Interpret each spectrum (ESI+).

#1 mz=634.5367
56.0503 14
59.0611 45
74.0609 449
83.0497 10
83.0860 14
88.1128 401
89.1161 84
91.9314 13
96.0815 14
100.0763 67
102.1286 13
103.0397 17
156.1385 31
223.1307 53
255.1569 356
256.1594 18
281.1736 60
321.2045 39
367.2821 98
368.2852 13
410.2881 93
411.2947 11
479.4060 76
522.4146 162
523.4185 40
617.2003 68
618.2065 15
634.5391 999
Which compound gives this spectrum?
Small ions: 88.1128 C5H14N+, 74.0609 C3H8NO+, 59.0611 C2H7N2+. Candidate ion formulas, none certain: C34H72N3O7+ (score 0.11, explains 88%). It comes off at 261 s.

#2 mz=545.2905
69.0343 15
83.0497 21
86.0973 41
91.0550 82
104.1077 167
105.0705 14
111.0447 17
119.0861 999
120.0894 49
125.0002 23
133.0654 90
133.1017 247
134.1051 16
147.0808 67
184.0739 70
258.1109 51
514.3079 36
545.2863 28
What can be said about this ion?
Small ions: 119.0861 C9H11+, 104.1077 C5H14NO+, 91.0550 C7H7+. It comes off at 262 s.

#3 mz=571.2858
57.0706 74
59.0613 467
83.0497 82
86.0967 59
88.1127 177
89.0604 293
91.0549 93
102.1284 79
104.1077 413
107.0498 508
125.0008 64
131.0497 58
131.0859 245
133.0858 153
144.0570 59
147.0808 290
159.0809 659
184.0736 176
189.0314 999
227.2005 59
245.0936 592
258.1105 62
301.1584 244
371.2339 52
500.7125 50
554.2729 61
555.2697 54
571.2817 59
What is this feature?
Tentative composition C34H39N2O6+. This spectrum alone may not be enough to confirm it. Confidence 0.62. It comes off at 263 s.
Peak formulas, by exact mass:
  571.2817 C34H39N2O6+ (precursor)
  371.2339 C22H31N2O3+
  245.0936 C13H13N2O3+
  227.2005 C14H27O2+
  189.0314 C9H5N2O3+
  159.0809 C11H11O+
  147.0808 C10H11O+
  131.0859 C10H11+
  131.0497 C9H7O+
  107.0498 C7H7O+
  104.1077 C5H14NO+
  102.1284 C6H16N+
  91.0549 C7H7+
  88.1127 C5H14N+
  86.0967 C5H12N+
  83.0497 C5H7O+
  59.0613 C2H7N2+
  57.0706 C4H9+
Chance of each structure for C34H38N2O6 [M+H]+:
  O=C(C1C=CC(c2ccc3c(c2)OCO3)C(C=Cc2ccc3c(c2)OCO3)C1C(=O)N1CCCCC1)N1CCCCC1 0.16
  O=C(C1C=CC(c2ccc3c(c2)OCO3)C(C(=O)N2CCCCC2)C1C=Cc1ccc2c(c1)OCO2)N1CCCCC1 0.07
  Pipercyclobutanamide A(rel), O=C(C=CC1C(C=Cc2ccc3c(c2)OCO3)C(C(=O)N2CCCCC2)C1c1ccc2c(c1)OCO2)N1CCCCC1 0.03
  O=C(C=CC1C(c2ccc3c(c2)OCO3)C=CC(C(=O)N2CCCCC2)C1c1ccc2c(c1)OCO2)N1CCCCC1 0.03
  not listed 0.71

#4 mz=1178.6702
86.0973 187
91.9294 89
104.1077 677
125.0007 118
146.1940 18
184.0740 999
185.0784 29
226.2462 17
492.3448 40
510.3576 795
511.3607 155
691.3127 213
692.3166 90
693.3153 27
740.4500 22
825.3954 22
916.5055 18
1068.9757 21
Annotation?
Small ions: 104.1077 C5H14NO+, 86.0973 C5H12N+. It comes off at 263 s.

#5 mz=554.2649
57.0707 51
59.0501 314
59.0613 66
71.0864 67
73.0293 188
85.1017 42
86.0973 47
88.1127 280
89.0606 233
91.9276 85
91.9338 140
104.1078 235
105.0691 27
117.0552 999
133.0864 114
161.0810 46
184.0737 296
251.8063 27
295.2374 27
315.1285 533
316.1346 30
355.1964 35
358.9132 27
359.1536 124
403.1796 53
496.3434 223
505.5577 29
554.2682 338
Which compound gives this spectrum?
Small ions: 117.0552 C5H9O3+, 104.1078 C5H14NO+, 89.0606 C4H9O2+, 88.1127 C5H14N+, 73.0293 C3H5O2+, 71.0864 C5H11+, 59.0613 C2H7N2+, 59.0501 C3H7O+, 57.0707 C4H9+. It comes off at 264 s.

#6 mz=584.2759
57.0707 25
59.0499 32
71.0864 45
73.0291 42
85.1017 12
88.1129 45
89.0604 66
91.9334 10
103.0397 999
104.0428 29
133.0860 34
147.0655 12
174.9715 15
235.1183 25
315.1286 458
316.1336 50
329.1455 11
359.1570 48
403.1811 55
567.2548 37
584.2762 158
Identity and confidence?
Tentative composition C27H48Cl2NO8+. Confidence 0.65. It comes off at 264 s.
Peak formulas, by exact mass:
  584.2762 C27H48Cl2NO8+ (precursor)
  403.1811 C21H33Cl2O3+ loss of C6H15NO5
  359.1570 C19H29Cl2O2+
  315.1286 C17H25Cl2O+
  103.0397 C4H7O3+
  73.0291 C3H5O2+
  71.0864 C5H11+
Chance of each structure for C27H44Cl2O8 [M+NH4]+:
  CCCCCCCCCc1cc(Cl)c(OCCOCCOCCOCCOCCOCC(=O)O)c(Cl)c1 (in silico) 0.08
  CCCCCCCCCc1ccc(OCCOCCOCCOCCOCCOCC(=O)O)c(Cl)c1Cl (in silico) 0.03
  not listed 0.89

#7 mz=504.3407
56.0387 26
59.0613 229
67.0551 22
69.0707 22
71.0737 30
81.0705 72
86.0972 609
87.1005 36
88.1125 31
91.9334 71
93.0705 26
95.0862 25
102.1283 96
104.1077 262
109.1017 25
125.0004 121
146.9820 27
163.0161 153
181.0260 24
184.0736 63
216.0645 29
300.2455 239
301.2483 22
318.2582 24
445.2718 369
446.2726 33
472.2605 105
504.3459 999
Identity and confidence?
A weak lead: LPC O-16:0, C24H52NO6P, [M+Na]+. Confidence 0.67. It comes off at 265 s.
Peak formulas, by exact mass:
  504.3459 C24H52NNaO6P+ (precursor)
  445.2718 C21H43NaO6P+ loss of C3H9N
  146.9820 C2H5NaO4P+
  109.1017 C8H13+
  104.1077 C5H14NO+
  102.1283 C6H16N+
  95.0862 C7H11+
  93.0705 C7H9+
  88.1125 C5H14N+
  86.0972 C5H12N+
  81.0705 C6H9+

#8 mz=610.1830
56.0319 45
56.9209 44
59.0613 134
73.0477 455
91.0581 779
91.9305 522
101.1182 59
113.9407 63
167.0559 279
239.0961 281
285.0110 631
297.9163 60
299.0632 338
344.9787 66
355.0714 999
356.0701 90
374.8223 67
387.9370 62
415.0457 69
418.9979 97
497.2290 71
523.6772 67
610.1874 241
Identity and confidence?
Reads as siloxane background ion. Confidence 0.95. It comes off at 265 s.

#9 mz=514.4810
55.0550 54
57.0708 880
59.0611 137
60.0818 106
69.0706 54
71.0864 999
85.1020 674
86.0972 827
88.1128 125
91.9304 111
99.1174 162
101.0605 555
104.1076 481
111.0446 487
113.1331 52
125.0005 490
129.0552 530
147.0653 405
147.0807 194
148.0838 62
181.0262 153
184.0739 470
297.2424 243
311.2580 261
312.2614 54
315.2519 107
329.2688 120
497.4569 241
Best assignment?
Losses from the precursor: NH3 to 497.4569. Candidate ion formulas, none certain: C31H64NO4+ (score 0.76, explains 80%). Under C31H64NO4+: main product ions: 497.4569 C31H61O4+, 329.2688 C19H37O4+, 147.0807 C10H11O+, 147.0653 C6H11O4+, 129.0552 C6H9O3+, 113.1331 C8H17+, 111.0446 C6H7O2+, 101.0605 C5H9O2+, 99.1174 C7H15+, 85.1020 C6H13+, 71.0864 C5H11+, 69.0706 C5H9+, 57.0708 C4H9+, 55.0550 C4H7+. It comes off at 266 s.

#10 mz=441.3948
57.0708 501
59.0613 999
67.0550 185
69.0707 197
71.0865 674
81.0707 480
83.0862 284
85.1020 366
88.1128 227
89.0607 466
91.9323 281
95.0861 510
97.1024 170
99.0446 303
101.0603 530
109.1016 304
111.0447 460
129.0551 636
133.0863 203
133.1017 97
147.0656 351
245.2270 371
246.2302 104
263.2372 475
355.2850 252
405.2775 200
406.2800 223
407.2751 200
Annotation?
C27H53O4+; most likely C27H52O4 as [M+H]+. No structure assigned. Likely class: Fatty Acyls. Confidence 0.88. It comes off at 267 s.
Peak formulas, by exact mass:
  355.2850 C21H39O4+ loss of C6H14
  147.0656 C6H11O4+
  133.1017 C10H13+
  129.0551 C6H9O3+
  111.0447 C6H7O2+
  109.1016 C8H13+
  101.0603 C5H9O2+
  99.0446 C5H7O2+
  97.1024 C7H13+
  95.0861 C7H11+
  85.1020 C6H13+
  83.0862 C6H11+
  81.0707 C6H9+
  71.0865 C5H11+
  69.0707 C5H9+
  67.0550 C5H7+
  57.0708 C4H9+

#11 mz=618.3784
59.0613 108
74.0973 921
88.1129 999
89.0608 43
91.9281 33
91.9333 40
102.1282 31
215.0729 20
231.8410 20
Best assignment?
Small ions: 88.1129 C5H14N+, 74.0973 C4H12N+, 59.0613 C2H7N2+. It comes off at 267 s.

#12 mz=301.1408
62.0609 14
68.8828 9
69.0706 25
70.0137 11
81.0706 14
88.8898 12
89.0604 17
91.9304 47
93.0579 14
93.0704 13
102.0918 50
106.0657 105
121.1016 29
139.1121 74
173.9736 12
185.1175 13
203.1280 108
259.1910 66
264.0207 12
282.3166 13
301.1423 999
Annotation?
Tentative composition C16H22NaO4+. This spectrum alone may not be enough to confirm it. It comes off at 267 s.

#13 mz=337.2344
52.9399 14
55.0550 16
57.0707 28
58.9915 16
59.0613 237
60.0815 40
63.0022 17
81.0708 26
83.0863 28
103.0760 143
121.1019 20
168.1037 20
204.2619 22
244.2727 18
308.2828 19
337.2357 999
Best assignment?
Composition C18H34NaO4+; not identified further. Another ion of the same compound would help confirm this. It comes off at 267 s.

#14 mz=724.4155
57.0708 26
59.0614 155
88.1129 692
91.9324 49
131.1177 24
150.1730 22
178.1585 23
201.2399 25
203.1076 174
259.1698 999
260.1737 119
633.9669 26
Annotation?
Small ions: 88.1129 C5H14N+, 59.0614 C2H7N2+. It comes off at 268 s.

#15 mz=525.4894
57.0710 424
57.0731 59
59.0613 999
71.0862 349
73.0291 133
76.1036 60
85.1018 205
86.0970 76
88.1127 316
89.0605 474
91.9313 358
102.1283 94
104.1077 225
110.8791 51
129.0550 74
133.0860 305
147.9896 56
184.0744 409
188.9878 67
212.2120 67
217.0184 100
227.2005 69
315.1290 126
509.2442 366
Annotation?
Small ions: 104.1077 C5H14NO+, 102.1283 C6H16N+, 89.0605 C4H9O2+, 88.1127 C5H14N+, 86.0970 C5H12N+, 85.1018 C6H13+, 73.0291 C3H5O2+, 71.0862 C5H11+, 59.0613 C2H7N2+, 57.0710 C4H9+. It comes off at 268 s.

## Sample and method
Species: Homo sapiens
Acquired on: Q-Exactive
Preparation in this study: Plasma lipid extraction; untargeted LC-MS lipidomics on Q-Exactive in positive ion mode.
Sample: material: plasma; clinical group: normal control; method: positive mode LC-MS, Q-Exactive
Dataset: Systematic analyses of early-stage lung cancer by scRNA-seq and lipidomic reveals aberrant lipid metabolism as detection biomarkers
